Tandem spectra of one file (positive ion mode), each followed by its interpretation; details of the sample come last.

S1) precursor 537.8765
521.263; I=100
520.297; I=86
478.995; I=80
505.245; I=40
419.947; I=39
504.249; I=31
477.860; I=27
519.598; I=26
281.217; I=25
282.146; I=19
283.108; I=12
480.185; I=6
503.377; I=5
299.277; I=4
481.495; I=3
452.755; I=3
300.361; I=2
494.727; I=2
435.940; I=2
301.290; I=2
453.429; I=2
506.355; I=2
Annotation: Reads as inorganic or metal-containing ion. A better scan would help confirm this. tR 76.6 min.

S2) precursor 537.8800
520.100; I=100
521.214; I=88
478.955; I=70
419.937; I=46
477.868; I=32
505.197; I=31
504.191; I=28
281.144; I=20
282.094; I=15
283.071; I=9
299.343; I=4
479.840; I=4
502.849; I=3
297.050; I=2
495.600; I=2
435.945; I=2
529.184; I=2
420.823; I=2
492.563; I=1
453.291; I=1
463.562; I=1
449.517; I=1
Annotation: Reads as inorganic or metal-containing ion. A better scan would help confirm this. tR 75.6 min.

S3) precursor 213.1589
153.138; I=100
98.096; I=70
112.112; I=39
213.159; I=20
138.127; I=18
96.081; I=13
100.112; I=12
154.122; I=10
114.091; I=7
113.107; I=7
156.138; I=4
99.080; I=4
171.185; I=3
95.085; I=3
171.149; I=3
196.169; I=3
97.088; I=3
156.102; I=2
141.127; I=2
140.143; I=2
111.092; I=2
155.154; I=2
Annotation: Ion C11H21N2O2+, likely [M+H]+ of C11H20N2O2; structure open. tR 75.9 min.
Peaks:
213.159 C11H21N2O2+ precursor
156.138 C9H18NO+ (loss of C2H3NO)
154.122 C9H16NO+ (loss of C2H5NO)
153.138 C9H17N2+ (loss of C2H4O2)
138.127 C9H16N+ (loss of C2H5NO2)
114.091 C6H12NO+ (loss of C5H9NO)
113.107 C6H13N2+
112.112 C7H14N+
100.112 C6H14N+
99.080 C6H11O+
98.096 C6H12N+
96.081 C6H10N+

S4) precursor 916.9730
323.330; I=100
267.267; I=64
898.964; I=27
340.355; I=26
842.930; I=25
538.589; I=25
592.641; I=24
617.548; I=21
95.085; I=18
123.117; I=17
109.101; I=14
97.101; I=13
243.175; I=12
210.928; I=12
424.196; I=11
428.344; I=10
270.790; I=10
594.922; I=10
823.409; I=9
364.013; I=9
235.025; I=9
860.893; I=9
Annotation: Mass differences fit H2O to 898.964. By mass alone: 123.117 C9H15+, 109.101 C8H13+, 97.101 C7H13+, 95.085 C7H11+. tR 73.9 min.

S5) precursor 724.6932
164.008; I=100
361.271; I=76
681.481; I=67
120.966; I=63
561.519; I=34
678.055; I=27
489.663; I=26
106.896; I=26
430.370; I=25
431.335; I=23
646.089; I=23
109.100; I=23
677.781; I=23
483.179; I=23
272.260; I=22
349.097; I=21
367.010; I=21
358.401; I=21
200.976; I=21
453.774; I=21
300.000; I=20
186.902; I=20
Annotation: Tentative composition C49H90NO2+. A better scan would help confirm this. tR 75.2 min.

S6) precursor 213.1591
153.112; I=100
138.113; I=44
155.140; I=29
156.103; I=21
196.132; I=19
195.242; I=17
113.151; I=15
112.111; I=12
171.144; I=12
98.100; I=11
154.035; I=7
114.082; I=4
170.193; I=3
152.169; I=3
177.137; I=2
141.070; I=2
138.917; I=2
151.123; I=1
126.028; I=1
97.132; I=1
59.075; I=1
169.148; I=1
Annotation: Tentative composition C11H21N2O2+. Much of the strong signal is not assigned to this ion. tR 77.0 min.

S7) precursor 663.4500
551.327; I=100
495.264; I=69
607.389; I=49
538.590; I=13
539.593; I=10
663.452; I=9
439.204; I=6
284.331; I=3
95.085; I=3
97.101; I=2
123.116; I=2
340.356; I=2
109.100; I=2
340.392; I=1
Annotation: Likely Tris(2,4-di-tert-butylphenyl)phosphate, CC(C)(C)c1ccc(OP(=O)(Oc2ccc(C(C)(C)C)cc2C(C)(C)C)Oc2ccc(C(C)(C)C)cc2C(C)(C)C)c(C(C)(C)C)c1 (C42H63O4P, [M+H]+). tR 76.8 min.
Structure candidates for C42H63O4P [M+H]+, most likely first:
Tris(2,4-di-tert-butylphenyl)phosphate, CC(C)(C)c1ccc(OP(=O)(Oc2ccc(C(C)(C)C)cc2C(C)(C)C)Oc2ccc(C(C)(C)C)cc2C(C)(C)C)c(C(C)(C)C)c1, p=78%
tris(3,5-ditert-butylphenyl) phosphate, CC(C)(C)c1cc(OP(=O)(Oc2cc(C(C)(C)C)cc(C(C)(C)C)c2)Oc2cc(C(C)(C)C)cc(C(C)(C)C)c2)cc(C(C)(C)C)c1, p=4%
none of these, p=18%
Peaks:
663.452 C42H64O4P+ precursor
607.389 C38H56O4P+ (loss of C4H8)
551.327 C34H48O4P+
495.264 C30H40O4P+
439.204 C26H32O4P+

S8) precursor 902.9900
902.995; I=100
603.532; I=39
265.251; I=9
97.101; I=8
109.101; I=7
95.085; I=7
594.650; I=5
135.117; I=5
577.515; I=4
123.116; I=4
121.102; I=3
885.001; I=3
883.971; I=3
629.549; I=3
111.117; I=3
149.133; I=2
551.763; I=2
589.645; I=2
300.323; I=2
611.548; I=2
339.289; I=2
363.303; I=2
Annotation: By mass alone: 149.133 C11H17+, 135.117 C10H15+, 123.116 C9H15+, 121.102 C9H13+, 111.117 C8H15+, 109.101 C8H13+, 97.101 C7H13+, 95.085 C7H11+. tR 74.8 min.

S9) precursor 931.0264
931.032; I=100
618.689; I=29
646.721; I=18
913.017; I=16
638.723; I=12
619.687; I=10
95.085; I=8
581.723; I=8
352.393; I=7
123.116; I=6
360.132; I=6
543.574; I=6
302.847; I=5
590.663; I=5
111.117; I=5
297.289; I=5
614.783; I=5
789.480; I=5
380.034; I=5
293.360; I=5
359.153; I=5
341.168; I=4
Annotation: Mass differences fit H2O to 913.017. By mass alone: 123.116 C9H15+, 111.117 C8H15+, 95.085 C7H11+. tR 76.1 min.

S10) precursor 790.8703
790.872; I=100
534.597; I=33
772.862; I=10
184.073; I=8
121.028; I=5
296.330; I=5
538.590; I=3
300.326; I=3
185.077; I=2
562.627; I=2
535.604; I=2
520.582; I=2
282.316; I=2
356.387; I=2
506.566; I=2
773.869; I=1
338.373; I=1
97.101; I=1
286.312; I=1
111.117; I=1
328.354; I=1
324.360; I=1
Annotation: Tentative composition C54H112NO+. tR 74.0 min.
Structure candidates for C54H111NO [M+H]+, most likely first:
N,N-dioctadecyloctadecan-1-amine oxide, CCCCCCCCCCCCCCCCCC[N+]([O-])(CCCCCCCCCCCCCCCCCC)CCCCCCCCCCCCCCCCCC, p=34%
none of these, p=66%
Peaks:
790.872 C54H112NO+ precursor
772.862 C54H110N+ (loss of H2O)
562.627 C39H80N+
538.590 C36H76NO+
534.597 C37H76N+
520.582 C36H74N+
506.566 C35H72N+
356.387 C23H50NO+
300.326 C19H42NO+
296.330 C20H42N+
282.316 C19H40N+

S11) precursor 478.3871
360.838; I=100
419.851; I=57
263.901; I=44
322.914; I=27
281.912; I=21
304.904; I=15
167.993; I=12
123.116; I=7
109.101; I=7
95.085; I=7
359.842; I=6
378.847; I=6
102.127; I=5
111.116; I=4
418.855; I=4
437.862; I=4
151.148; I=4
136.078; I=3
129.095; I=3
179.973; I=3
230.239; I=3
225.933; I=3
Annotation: By mass alone: 123.116 C9H15+, 109.101 C8H13+, 95.085 C7H11+. tR 74.8 min.

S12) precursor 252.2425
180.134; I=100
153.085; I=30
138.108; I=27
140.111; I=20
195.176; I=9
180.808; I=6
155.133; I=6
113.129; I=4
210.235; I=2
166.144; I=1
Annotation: Ion formula C15H30N3+; adduct and structure open. A better scan would help confirm this. Much of the strong signal is not assigned to this ion. tR 76.1 min.

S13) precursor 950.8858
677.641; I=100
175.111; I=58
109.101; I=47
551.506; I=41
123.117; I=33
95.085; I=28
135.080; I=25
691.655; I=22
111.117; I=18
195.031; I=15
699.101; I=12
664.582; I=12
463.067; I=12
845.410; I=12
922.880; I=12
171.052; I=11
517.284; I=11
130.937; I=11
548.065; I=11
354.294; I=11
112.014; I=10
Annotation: By mass alone: 135.080 C9H11O+, 123.117 C9H15+, 111.117 C8H15+, 109.101 C8H13+, 95.085 C7H11+. tR 74.7 min.

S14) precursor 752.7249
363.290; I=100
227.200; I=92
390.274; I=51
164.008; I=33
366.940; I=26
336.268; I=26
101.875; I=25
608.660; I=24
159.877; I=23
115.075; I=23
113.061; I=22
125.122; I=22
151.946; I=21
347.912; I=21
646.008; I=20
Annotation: Tentative composition C51H94NO2+. tR 76.0 min.

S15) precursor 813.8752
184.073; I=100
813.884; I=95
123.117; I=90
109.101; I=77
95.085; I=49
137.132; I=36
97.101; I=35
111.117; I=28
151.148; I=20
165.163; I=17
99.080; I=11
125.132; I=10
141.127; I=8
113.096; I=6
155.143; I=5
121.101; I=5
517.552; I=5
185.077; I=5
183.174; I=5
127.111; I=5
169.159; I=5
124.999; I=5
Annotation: By mass alone: 165.163 C12H21+, 155.143 C10H19O+, 151.148 C11H19+, 137.132 C10H17+, 125.132 C9H17+, 123.117 C9H15+, 121.101 C9H13+, 113.096 C7H13O+, 111.117 C8H15+, 109.101 C8H13+, 97.101 C7H13+, 95.085 C7H11+. tR 74.2 min.

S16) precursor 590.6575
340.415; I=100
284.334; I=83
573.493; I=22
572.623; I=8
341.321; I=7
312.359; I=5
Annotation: Ion formula C41H84N+; adduct and structure open. A better scan would help confirm this. tR 76.2 min.

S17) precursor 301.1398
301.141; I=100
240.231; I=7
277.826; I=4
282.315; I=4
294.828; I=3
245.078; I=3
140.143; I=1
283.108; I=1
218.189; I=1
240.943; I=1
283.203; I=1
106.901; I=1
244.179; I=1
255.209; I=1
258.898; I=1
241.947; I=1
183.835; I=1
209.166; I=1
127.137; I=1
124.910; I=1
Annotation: Mass differences fit C4H8 to 245.078. By mass alone: 140.143 C9H18N+. tR 76.3 min.

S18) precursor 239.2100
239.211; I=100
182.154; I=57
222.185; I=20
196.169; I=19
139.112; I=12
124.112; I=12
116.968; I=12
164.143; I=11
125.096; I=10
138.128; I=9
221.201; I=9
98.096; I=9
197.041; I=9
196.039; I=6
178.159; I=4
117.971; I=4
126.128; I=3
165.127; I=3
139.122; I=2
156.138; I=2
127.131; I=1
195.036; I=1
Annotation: Ion C14H27N2O+, likely [M+H]+ of C14H26N2O; structure open. tR 74.3 min.
Peaks:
239.211 C14H27N2O+ precursor
222.185 C14H24NO+ (loss of NH3)
221.201 C14H25N2+ (loss of H2O)
196.169 C12H22NO+ (loss of C2H5N)
182.154 C11H20NO+ (loss of C3H7N)
178.159 C12H20N+ (loss of C2H7NO)
165.127 C11H17O+ (loss of C3H10N2)
164.143 C11H18N+ (loss of C3H9NO)
139.112 C9H15O+
138.128 C9H16N+
126.128 C8H16N+
125.096 C8H13O+
124.112 C8H14N+
98.096 C6H12N+

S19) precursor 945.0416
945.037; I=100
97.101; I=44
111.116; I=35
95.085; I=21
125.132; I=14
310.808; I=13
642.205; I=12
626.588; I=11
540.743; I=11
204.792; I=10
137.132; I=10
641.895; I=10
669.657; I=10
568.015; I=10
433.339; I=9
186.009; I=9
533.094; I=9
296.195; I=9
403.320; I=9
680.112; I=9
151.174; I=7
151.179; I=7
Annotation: By mass alone: 137.132 C10H17+, 125.132 C9H17+, 111.116 C8H15+, 97.101 C7H13+, 95.085 C7H11+. tR 75.5 min.

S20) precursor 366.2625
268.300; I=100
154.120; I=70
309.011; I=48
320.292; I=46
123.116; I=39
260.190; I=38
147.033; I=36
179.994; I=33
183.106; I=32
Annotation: Tentative composition C21H36NO4+. A better scan would help confirm this. tR 76.9 min.

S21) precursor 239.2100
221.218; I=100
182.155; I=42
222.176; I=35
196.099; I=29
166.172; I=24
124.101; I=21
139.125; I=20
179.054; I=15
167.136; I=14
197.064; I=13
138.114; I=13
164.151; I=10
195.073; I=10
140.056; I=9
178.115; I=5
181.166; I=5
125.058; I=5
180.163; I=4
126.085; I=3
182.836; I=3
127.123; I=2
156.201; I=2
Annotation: Ion formula C14H27N2O+; adduct and structure open. A better scan would help confirm this. Much of the strong signal is not assigned to this ion. tR 77.4 min.

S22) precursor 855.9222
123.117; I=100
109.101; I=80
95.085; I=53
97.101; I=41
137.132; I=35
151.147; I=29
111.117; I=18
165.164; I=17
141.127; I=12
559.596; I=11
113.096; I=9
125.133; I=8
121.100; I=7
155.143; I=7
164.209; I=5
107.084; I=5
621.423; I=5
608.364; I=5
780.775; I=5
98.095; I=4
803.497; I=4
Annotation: By mass alone: 165.164 C12H21+, 155.143 C10H19O+, 151.147 C11H19+, 141.127 C9H17O+, 137.132 C10H17+, 125.133 C9H17+, 123.117 C9H15+, 121.100 C9H13+, 111.117 C8H15+, 109.101 C8H13+, 97.101 C7H13+, 95.085 C7H11+. tR 75.0 min.

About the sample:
Species: Homo sapiens
Acquired on: LTQ Orbitrap Velos
Preparation in this study: MPLEx chloroform/methanol extraction; lipid (organic) phase analysed by LC-MS/MS on LTQ Orbitrap Velos, positive mode, HSS T3 column.
Extract: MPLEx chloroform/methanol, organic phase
Material: primary human airway epithelial cells
Time: 48 h
Treatment: mock infection
Method: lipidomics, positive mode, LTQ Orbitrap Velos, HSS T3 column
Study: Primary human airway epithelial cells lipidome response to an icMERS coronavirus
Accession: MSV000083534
